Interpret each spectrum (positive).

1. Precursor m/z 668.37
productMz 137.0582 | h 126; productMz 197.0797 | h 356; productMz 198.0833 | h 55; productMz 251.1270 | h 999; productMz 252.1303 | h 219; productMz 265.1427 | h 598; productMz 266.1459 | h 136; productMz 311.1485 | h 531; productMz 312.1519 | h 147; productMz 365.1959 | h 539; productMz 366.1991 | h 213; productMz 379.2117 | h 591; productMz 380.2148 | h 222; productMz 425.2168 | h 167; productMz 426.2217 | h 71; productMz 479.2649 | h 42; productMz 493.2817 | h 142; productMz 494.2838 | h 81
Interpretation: Best ion formula, uncertain: C33H56NaO12+. Class: Carboxylic acids and derivatives. The selected precursor is its M+1 isotope peak. Observed at 7.4 min.

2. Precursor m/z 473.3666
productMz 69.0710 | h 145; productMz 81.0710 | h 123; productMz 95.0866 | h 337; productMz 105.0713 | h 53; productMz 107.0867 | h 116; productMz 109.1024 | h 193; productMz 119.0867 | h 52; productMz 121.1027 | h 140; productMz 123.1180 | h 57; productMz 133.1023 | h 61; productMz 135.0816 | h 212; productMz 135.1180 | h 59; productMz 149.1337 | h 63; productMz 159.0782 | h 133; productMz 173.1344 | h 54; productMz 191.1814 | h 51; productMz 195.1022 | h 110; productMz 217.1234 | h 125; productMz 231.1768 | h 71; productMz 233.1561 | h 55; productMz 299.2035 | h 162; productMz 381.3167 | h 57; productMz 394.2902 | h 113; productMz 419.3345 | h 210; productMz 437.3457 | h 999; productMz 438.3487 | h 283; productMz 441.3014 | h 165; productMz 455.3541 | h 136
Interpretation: Not annotated. Observed at 7.4 min.

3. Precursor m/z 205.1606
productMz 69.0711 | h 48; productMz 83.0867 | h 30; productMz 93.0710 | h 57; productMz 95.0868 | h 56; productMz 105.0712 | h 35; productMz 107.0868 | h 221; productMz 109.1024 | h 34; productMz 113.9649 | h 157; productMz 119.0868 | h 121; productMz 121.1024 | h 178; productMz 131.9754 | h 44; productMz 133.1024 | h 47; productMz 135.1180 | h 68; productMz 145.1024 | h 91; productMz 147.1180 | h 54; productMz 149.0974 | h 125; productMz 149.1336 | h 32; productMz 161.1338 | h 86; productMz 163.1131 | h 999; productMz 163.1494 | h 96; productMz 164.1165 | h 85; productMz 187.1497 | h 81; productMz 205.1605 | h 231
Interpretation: Unassigned. Observed at 7.4 min.

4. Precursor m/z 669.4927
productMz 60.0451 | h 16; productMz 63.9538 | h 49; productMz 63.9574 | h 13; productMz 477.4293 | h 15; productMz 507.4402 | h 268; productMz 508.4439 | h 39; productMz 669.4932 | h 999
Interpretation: Fragments with one fitting formula: 60.0451 C2H6NO+. Observed at 7.7 min.

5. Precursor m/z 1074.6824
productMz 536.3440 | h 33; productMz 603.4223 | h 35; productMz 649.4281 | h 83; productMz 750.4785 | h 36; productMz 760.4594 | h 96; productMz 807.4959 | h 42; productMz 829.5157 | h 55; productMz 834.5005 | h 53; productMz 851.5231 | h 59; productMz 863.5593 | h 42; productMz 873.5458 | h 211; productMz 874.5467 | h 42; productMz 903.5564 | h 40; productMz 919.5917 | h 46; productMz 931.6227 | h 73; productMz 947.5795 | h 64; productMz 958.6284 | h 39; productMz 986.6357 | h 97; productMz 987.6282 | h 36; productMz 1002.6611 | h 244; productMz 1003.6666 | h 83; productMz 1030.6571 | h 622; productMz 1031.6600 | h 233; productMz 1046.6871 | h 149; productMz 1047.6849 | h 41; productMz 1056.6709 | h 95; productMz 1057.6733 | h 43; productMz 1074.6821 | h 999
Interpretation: Unassigned. Observed at 7.7 min.

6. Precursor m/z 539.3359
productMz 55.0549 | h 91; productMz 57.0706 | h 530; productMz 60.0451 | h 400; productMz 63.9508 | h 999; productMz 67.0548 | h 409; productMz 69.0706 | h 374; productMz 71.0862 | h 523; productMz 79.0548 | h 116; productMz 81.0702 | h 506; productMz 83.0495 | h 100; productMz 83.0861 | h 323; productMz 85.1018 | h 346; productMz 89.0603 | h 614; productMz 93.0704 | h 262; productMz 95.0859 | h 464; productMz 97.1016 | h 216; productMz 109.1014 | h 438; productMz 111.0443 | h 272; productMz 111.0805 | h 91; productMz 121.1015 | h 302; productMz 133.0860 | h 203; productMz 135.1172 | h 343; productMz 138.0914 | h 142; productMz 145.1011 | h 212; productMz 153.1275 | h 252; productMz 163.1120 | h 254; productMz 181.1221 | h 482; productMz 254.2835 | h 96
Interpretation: Fragments with one fitting formula: 163.1120 C11H15O+, 153.1275 C10H17O+, 145.1011 C11H13+, 138.0914 C8H12NO+, 111.0805 C7H11O+, 111.0443 C6H7O2+, 109.1014 C8H13+, 97.1016 C7H13+, 95.0859 C7H11+, 93.0704 C7H9+, 89.0603 C4H9O2+, 85.1018 C6H13+, 83.0861 C6H11+, 83.0495 C5H7O+, 81.0702 C6H9+, 79.0548 C6H7+, 71.0862 C5H11+, 69.0706 C5H9+, 67.0548 C5H7+, 60.0451 C2H6NO+, 57.0706 C4H9+, 55.0549 C4H7+. Possible markers: 89.0603 (polyethylene glycol unit). Observed at 7.9 min.

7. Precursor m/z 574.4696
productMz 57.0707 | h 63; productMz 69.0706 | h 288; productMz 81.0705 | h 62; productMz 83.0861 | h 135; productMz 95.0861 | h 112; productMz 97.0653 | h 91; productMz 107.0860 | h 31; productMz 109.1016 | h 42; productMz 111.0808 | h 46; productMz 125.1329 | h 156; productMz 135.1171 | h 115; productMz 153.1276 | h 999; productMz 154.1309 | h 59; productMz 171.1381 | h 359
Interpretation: Fragments with one fitting formula: 171.1381 C10H19O2+, 153.1276 C10H17O+, 125.1329 C9H17+, 97.0653 C6H9O+, 95.0861 C7H11+, 83.0861 C6H11+, 81.0705 C6H9+, 69.0706 C5H9+. Observed at 8.2 min.

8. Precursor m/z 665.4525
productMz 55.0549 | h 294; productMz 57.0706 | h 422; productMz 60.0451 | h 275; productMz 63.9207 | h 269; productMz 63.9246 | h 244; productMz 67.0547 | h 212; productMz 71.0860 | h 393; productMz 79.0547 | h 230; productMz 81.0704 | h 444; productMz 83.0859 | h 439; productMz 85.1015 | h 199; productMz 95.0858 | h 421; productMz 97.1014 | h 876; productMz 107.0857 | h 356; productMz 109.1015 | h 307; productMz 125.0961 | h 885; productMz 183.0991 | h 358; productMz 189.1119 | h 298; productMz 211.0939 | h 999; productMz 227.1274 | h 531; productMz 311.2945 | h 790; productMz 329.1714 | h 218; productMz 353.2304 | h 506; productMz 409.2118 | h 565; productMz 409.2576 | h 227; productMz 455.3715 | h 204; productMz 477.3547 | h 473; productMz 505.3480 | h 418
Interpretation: Fragments with one fitting formula: 125.0961 C8H13O+, 109.1015 C8H13+, 107.0857 C8H11+, 97.1014 C7H13+, 95.0858 C7H11+, 85.1015 C6H13+, 83.0859 C6H11+, 81.0704 C6H9+, 79.0547 C6H7+, 71.0860 C5H11+, 67.0547 C5H7+, 60.0451 C2H6NO+, 57.0706 C4H9+, 55.0549 C4H7+. Observed at 8.3 min.

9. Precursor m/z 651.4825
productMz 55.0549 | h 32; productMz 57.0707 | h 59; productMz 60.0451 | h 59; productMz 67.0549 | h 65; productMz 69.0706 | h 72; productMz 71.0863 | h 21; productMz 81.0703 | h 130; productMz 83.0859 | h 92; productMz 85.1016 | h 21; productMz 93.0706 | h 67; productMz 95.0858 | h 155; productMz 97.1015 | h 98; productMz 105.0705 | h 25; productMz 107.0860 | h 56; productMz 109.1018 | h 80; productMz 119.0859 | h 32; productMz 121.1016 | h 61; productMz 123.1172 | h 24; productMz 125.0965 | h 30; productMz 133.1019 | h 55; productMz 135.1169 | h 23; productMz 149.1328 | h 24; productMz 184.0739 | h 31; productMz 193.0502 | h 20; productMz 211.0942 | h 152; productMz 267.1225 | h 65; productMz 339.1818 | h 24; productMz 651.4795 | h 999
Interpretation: Fragments with one fitting formula: 149.1328 C11H17+, 125.0965 C8H13O+, 119.0859 C9H11+, 109.1018 C8H13+, 107.0860 C8H11+, 105.0705 C8H9+, 97.1015 C7H13+, 95.0858 C7H11+, 93.0706 C7H9+, 85.1016 C6H13+, 83.0859 C6H11+, 81.0703 C6H9+, 71.0863 C5H11+, 69.0706 C5H9+, 67.0549 C5H7+, 60.0451 C2H6NO+, 55.0549 C4H7+. Observed at 8.3 min.

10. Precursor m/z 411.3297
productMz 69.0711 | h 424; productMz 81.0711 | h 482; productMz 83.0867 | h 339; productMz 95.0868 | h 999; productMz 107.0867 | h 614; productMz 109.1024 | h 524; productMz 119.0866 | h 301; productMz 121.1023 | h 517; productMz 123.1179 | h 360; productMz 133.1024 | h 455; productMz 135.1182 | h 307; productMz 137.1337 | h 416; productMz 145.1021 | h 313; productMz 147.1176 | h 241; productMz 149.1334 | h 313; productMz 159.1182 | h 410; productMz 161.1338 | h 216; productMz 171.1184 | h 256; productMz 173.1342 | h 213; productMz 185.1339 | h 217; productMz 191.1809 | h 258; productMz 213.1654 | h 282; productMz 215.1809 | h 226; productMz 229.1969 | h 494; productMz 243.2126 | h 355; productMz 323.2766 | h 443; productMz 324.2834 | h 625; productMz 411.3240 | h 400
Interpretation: Fragments with one fitting formula: 149.1334 C11H17+, 147.1176 C11H15+. Observed at 8.5 min.

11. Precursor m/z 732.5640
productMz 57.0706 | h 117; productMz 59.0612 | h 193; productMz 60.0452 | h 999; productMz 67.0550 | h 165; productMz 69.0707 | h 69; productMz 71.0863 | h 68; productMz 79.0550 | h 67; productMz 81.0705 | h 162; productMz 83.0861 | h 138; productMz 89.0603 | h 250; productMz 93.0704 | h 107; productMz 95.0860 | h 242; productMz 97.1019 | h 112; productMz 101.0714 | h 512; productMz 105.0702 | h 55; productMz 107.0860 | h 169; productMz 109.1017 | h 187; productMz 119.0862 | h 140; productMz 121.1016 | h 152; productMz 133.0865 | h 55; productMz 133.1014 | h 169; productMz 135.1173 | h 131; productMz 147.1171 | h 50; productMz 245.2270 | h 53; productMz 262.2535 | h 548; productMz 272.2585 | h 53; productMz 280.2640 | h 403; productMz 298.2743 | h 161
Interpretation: Fragments with one fitting formula: 119.0862 C9H11+, 109.1017 C8H13+, 107.0860 C8H11+, 105.0702 C8H9+, 101.0714 C4H9N2O+, 97.1019 C7H13+, 95.0860 C7H11+, 93.0704 C7H9+, 89.0603 C4H9O2+, 83.0861 C6H11+, 81.0705 C6H9+, 79.0550 C6H7+, 71.0863 C5H11+, 67.0550 C5H7+, 60.0452 C2H6NO+, 57.0706 C4H9+. Possible markers: 89.0603 (polyethylene glycol unit). Observed at 8.8 min.

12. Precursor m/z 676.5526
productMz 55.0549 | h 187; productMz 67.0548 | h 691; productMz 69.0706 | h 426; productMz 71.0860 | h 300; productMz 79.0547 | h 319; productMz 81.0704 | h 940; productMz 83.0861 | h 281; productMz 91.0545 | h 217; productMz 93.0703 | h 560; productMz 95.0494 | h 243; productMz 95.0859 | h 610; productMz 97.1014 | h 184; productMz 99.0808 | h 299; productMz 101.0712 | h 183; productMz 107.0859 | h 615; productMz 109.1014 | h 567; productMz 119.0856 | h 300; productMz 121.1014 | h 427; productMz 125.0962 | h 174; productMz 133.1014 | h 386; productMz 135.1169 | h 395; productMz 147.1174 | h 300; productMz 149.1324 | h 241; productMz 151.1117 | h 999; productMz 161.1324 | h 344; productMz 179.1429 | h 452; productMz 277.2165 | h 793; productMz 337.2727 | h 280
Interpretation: Fragments with one fitting formula: 161.1324 C12H17+, 151.1117 C10H15O+, 149.1324 C11H17+, 147.1174 C11H15+, 125.0962 C8H13O+, 119.0856 C9H11+, 109.1014 C8H13+, 107.0859 C8H11+, 101.0712 C4H9N2O+, 99.0808 C6H11O+, 97.1014 C7H13+, 95.0859 C7H11+, 95.0494 C6H7O+, 93.0703 C7H9+, 91.0545 C7H7+, 83.0861 C6H11+, 81.0704 C6H9+, 79.0547 C6H7+, 71.0860 C5H11+, 69.0706 C5H9+, 67.0548 C5H7+, 55.0549 C4H7+. Possible markers: 91.0545 (benzyl or tropylium). Observed at 8.9 min.

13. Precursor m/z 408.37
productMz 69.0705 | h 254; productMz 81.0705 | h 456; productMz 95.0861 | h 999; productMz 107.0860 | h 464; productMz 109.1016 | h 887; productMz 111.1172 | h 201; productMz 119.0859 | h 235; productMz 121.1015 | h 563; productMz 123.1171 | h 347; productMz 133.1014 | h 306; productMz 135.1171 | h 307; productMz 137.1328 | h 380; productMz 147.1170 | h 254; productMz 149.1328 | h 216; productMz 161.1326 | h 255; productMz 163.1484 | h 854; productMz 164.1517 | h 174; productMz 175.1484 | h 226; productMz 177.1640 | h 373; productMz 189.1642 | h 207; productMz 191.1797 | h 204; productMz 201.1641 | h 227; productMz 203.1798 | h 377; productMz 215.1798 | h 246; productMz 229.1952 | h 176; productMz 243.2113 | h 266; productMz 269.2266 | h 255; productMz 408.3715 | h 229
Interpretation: Best ion formula, uncertain: C30H47+. The selected precursor is its M+1 isotope peak. Observed at 9.9 min.

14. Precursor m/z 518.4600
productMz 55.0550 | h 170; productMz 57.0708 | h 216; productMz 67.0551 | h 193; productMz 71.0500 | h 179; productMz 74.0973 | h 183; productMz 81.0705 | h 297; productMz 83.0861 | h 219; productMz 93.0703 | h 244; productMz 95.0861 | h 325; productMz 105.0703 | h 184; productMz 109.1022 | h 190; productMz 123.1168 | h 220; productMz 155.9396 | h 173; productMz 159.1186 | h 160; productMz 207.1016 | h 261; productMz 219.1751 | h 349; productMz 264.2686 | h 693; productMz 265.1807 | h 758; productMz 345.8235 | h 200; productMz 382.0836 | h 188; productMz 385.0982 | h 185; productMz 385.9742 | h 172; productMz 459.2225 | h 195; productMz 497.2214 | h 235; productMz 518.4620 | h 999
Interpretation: Fragments with one fitting formula: 105.0703 C8H9+, 95.0861 C7H11+, 93.0703 C7H9+, 83.0861 C6H11+, 81.0705 C6H9+. Observed at 9.9 min.

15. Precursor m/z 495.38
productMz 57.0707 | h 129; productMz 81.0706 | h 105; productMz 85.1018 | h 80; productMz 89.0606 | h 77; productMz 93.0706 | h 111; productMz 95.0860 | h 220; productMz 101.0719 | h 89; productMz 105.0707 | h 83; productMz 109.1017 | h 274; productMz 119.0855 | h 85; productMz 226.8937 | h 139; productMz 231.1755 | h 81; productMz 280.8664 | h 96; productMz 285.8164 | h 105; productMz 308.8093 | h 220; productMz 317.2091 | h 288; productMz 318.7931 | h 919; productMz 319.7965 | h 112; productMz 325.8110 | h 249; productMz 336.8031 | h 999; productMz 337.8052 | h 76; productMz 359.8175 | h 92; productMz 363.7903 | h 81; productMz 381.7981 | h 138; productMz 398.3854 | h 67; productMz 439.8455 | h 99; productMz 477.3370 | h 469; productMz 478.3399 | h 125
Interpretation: Fragments with one fitting formula: 119.0855 C9H11+, 109.1017 C8H13+, 105.0707 C8H9+, 95.0860 C7H11+, 93.0706 C7H9+, 85.1018 C6H13+, 81.0706 C6H9+. Observed at 9.9 min.

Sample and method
Organism: Euphorbiaceae
MS platform: Q-Exactive Plus
Preparation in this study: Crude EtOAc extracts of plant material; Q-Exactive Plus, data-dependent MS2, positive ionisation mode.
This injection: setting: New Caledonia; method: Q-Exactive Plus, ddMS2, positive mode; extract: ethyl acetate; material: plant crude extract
Project: New Caledonian Euphorbiaceae part1
Repository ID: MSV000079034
